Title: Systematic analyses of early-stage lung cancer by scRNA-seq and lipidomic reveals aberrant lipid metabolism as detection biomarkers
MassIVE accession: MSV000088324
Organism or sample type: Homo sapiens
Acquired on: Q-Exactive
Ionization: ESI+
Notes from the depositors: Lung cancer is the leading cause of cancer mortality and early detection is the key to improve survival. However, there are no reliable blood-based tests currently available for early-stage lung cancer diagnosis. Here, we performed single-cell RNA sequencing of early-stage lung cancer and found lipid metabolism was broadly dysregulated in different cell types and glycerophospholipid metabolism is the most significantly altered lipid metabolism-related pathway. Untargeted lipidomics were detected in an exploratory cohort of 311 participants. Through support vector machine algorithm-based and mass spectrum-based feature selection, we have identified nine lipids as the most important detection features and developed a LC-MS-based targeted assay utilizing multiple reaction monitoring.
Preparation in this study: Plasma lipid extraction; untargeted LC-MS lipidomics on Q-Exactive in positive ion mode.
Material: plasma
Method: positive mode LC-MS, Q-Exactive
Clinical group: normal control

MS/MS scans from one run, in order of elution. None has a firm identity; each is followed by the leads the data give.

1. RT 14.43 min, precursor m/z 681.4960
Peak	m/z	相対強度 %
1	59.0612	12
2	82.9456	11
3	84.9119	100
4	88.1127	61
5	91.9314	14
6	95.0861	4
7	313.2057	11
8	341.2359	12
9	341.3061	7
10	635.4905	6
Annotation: Fragments with one fitting formula: 88.1127 C5H14N+, 59.0612 C2H7N2+. No confident formula. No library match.

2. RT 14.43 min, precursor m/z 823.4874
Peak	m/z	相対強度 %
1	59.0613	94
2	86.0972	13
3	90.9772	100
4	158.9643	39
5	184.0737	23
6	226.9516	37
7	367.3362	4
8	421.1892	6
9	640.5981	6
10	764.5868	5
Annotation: Fragments with one fitting formula: 86.0972 C5H12N+, 59.0613 C2H7N2+. No confident formula. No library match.

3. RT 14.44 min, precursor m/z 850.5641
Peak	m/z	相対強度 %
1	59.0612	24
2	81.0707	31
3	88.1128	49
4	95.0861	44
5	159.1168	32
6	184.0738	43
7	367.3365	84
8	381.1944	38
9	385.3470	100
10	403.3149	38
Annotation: Fragments with one fitting formula: 95.0861 C7H11+, 88.1128 C5H14N+, 81.0707 C6H9+, 59.0612 C2H7N2+. No confident formula. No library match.
